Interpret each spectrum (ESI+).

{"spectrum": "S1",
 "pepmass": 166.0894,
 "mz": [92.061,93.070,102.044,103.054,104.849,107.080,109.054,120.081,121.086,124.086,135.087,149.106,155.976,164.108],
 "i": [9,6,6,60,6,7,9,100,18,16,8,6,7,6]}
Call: Unknown. It comes off at 48 s.

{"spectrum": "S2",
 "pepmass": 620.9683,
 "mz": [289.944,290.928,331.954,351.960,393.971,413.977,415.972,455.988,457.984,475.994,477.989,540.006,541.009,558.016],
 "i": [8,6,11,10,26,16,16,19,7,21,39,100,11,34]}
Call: Likely inorganic or metal-containing ion. Estimated probability 0.80. It comes off at 90 s.

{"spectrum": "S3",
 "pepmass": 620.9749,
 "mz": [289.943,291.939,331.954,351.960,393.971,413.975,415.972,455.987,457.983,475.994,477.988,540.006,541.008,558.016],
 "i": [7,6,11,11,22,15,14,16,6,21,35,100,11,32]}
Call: Likely inorganic or metal-containing ion. Estimated probability 0.80. It comes off at 146 s.

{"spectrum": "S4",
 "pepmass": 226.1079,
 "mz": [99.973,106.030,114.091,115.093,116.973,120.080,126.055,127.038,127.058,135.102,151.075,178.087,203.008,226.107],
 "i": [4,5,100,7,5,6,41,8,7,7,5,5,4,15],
 "label": ["","","C6H12NO+","","","C8H10N+","C6H8NO2+","C6H7O3+","","","C9H11O2+","C10H12NO2+","","C11H16NO4+ (precursor)"]}
Call: Ion C11H16NO4+, likely [M+H]+ of C11H15NO4; structure open. Estimated probability 0.76. It comes off at 175 s.

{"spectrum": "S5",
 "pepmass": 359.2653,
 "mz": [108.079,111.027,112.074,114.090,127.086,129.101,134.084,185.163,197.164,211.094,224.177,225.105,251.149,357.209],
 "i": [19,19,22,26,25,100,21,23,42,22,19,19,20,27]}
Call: Formula candidates: C17H35N4O4+ 0.10. It comes off at 178 s.

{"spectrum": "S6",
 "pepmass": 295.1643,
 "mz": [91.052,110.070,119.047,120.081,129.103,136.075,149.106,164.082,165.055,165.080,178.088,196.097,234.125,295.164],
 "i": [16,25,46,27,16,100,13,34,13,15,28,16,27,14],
 "label": ["","","","C8H10N+","C6H13N2O+","C8H10NO+","C9H13N2+","","C9H9O3+","","","C10H14NO3+","","C15H23N2O4+ (precursor)"]}
Call: Tentative composition C15H23N2O4+. Class: Carboxylic acids and derivatives. Estimated probability 0.57. It comes off at 181 s.

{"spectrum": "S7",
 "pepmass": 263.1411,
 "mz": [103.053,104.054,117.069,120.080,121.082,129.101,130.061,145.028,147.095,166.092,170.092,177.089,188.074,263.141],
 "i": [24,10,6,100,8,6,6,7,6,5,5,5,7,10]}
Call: Formula candidates: C14H19N2O3+ 0.32; C11H23N2O3S+ 0.12. It comes off at 183 s.

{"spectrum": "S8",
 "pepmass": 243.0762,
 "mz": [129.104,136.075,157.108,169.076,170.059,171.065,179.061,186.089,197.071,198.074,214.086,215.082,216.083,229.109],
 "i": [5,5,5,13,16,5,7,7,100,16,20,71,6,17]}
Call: Formula candidates: C13H11N2O3+ 0.91. The first would be C13H10N2O3 as [M+H]+. Under C13H11N2O3+: fragment formulas: 215.082 C12H11N2O2+, 197.071 C12H9N2O+, 179.061 C12H7N2+, 170.059 C11H8NO+, 169.076 C11H9N2+. Neutral losses: CO to 215.082, CH2O2 to 197.071, C2H2O3 to 169.076. It comes off at 184 s.

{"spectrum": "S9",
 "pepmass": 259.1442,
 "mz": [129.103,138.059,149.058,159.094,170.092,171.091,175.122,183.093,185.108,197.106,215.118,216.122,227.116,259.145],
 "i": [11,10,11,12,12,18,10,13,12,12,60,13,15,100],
 "label": ["C6H13N2O+","","","","","C11H11N2+","C11H15N2+","C12H11N2+","C12H13N2+","C13H13N2+","C13H15N2O+","","C14H15N2O+","C15H19N2O2+ (precursor)"]}
Call: Tentative composition C15H19N2O2+. Estimated probability 0.54. It comes off at 185 s.

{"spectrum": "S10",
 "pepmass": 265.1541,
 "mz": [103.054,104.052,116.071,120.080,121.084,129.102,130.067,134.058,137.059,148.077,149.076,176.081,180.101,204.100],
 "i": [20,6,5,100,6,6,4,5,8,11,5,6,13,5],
 "label": ["C8H7+","","C5H10NO2+","C8H10N+","","C6H13N2O+","","","C8H9O2+","","","","C10H14NO2+","C12H14NO2+"]}
Call: Ion C14H21N2O3+, likely [M+H]+ of C14H20N2O3; structure open. Class: Carboxylic acids and derivatives. Estimated probability 0.89. It comes off at 186 s.

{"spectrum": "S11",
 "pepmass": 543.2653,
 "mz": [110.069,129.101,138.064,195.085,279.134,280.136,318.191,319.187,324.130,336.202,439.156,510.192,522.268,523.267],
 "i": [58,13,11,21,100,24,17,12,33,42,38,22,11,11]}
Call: Unknown. It comes off at 187 s.

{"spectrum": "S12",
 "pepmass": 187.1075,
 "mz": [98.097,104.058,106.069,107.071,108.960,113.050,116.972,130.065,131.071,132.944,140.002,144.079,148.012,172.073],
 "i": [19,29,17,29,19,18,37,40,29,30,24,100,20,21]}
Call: By mass alone: 98.097 C6H12N+. It comes off at 187 s.

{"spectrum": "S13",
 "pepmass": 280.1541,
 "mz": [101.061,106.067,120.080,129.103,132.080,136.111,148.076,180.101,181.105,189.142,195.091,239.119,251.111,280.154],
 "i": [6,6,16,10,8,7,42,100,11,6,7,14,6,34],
 "label": ["C5H9O2+","","C8H10N+","","C9H10N+","C9H14N+","C9H10NO+","C10H14NO2+","","","","","","C15H22NO4+ (precursor)"]}
Call: Tentative composition C15H22NO4+. Estimated probability 0.80. It comes off at 189 s.

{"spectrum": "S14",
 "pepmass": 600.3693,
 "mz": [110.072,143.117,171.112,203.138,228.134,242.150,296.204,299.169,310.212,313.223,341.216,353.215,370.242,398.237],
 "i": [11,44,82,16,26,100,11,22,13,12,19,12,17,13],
 "label": ["","C7H15N2O+","C8H15N2O2+","C9H19N2O3+","C10H18N3O3+","C11H20N3O3+","","","C16H28N3O3+","C15H29N4O3+","","","",""]}
Call: Ion C27H50N7O8+, likely [M+H]+ of C27H49N7O8; structure open. Estimated probability 0.89. It comes off at 199 s.

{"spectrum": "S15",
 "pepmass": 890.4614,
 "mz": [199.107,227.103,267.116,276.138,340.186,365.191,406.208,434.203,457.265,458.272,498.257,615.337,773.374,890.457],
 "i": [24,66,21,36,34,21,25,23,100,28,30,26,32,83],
 "label": ["C9H15N2O3+","","","","","","","","","","","","C37H53N6O12+","C41H64N9O13+ (precursor)"]}
Call: Ion C41H64N9O13+, likely [M+H]+ of C41H63N9O13; structure open. A better scan would help confirm this. Estimated probability 0.78. It comes off at 201 s.

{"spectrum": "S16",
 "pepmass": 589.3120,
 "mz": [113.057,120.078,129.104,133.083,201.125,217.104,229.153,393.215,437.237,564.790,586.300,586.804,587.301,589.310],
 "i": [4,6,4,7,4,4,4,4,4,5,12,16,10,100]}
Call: Unknown. It comes off at 203 s.

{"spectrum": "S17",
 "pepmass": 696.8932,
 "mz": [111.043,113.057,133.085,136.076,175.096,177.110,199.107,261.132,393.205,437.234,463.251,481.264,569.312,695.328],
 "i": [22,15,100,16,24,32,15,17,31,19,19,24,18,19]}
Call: By mass alone: 136.076 C8H10NO+. Possible markers: 136.076 (tyrosine immonium). It comes off at 210 s.

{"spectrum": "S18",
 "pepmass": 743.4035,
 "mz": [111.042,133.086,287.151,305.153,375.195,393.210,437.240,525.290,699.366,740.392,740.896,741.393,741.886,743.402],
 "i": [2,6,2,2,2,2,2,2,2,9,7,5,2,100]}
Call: Unknown. It comes off at 211 s.

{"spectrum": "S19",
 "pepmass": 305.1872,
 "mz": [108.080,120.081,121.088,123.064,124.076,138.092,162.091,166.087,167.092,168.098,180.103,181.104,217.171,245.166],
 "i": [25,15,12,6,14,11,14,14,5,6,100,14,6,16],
 "label": ["C7H10N+","C8H10N+","","","C7H10NO+","C8H12NO+","C10H12NO+","C9H12NO2+","","","C10H14NO2+","","C14H21N2+","C15H21N2O+"]}
Call: The ion is C17H25N2O3+. A better scan would help confirm this. Estimated probability 0.96. It comes off at 213 s.

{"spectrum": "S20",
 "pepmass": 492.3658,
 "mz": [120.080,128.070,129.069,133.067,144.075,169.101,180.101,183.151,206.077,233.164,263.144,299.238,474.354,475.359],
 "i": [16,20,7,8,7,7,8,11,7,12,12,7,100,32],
 "label": ["C8H10N+","C6H10NO2+","C10H9+","","","C13H13+","C10H14NO2+","","","","C19H19O+","C21H31O+","C29H48NO4+",""]}
Call: Ion C29H50NO5+, likely [M+H]+ of C29H49NO5; structure open. A better scan would help confirm this. Estimated probability 0.82. It comes off at 221 s.

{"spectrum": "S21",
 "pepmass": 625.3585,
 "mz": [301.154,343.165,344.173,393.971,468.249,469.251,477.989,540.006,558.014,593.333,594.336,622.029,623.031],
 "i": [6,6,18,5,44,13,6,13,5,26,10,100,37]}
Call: The ion is C34H49N4O7+. A better scan would help confirm this. Much of the strong signal is not assigned to this ion. It comes off at 225 s.

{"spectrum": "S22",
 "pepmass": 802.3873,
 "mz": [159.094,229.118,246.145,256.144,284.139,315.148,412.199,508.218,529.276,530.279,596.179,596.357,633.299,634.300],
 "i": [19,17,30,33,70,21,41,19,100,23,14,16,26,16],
 "label": ["","","","C15H18N3O+","C16H18N3O2+","","","","","","C25H26N9O9+","","",""]}
Call: Ion C40H52N9O9+, likely [M+H]+ of C40H51N9O9; structure open. A better scan would help confirm this. Estimated probability 0.82. It comes off at 227 s.
Possible structures for C40H51N9O9 [M+H]+ (probability): CC(C)C(NC(=O)C(CCC(N)=O)NC(=O)C(Cc1c[nH]c2ccccc12)NC(=O)C1CCCN1C(=O)C(Cc1c[nH]c2ccccc12)NC(=O)C(N)CO)C(=O)O (in silico): 14%; other: 86%

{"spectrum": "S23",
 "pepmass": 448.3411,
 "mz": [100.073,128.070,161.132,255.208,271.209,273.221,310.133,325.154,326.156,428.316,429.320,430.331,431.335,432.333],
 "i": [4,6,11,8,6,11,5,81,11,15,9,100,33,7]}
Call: The ion is C27H46NO4+. It comes off at 235 s.

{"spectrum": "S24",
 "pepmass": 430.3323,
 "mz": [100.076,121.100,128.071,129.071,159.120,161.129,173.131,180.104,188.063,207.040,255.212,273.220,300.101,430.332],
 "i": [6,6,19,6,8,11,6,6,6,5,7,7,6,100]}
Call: Tentative composition C27H44NO3+. It comes off at 238 s.

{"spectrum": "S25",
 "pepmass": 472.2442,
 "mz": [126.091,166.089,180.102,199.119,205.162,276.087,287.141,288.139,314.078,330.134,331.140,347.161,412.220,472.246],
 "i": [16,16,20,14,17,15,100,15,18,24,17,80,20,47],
 "label": ["C7H12NO+","","C10H14NO2+","","","C14H14NO5+","C16H19N2O3+","","C15H12N3O5+","C18H20NO5+","","","C23H30N3O4+","C25H34N3O6+ (precursor)"]}
Call: Ion C25H34N3O6+, likely [M+H]+ of C25H33N3O6; structure open. A better scan would help confirm this. Estimated probability 0.84. It comes off at 243 s.

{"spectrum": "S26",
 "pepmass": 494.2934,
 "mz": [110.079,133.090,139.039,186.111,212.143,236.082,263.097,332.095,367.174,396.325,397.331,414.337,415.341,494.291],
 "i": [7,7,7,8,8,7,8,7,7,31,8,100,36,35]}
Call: Neutral losses: SO3 to 414.337. It comes off at 245 s.

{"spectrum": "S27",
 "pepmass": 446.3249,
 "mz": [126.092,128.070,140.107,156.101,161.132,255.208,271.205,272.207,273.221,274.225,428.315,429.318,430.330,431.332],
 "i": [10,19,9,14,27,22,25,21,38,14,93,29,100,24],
 "label": ["C7H12NO+","C6H10NO2+","C8H14NO+","C8H14NO2+","C12H17+","C19H27+","C19H27O+","","C19H29O+","","C27H42NO3+","","",""]}
Call: The ion is C27H44NO4+. Class: Steroids and steroid derivatives. Estimated probability 1.00. It comes off at 246 s.

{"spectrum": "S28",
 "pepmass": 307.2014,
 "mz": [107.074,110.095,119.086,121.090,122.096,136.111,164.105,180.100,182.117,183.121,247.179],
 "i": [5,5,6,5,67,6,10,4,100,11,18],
 "label": ["","C7H12N+","C9H11+","","C8H12N+","C9H14N+","C10H14NO+","C10H14NO2+","C10H16NO2+","","C15H23N2O+"]}
Call: Tentative composition C17H27N2O3+. Estimated probability 0.51. It comes off at 248 s.

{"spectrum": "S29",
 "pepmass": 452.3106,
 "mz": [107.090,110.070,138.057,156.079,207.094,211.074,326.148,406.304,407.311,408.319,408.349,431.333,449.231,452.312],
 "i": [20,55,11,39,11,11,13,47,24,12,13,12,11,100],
 "label": ["","C5H8N3+","","","","C14H11O2+","","C23H40N3O3+","","C23H42N3O3+","","","","C24H42N3O5+ (precursor)"]}
Call: Ion C24H42N3O5+, likely [M+H]+ of C24H41N3O5; structure open. Class: Carboxylic acids and derivatives. A better scan would help confirm this. Estimated probability 0.87. It comes off at 249 s.
Possible structures for C24H41N3O5 [M+H]+ (probability): O=C(O)CCCCCCCCCCCCCCCCC(=O)NC(Cc1cnc[nH]1)C(=O)O (in silico): 10%; O=C(CCCCCCCC1OC1CCCCCCCCO)NC(Cc1cnc[nH]1)C(=O)O (in silico): 3%; other: 87%

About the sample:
Source: Homo sapiens
Acquired on: maXis
Material: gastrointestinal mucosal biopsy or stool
Method: organic extract, maXis
Data set: Human dataset
Accession: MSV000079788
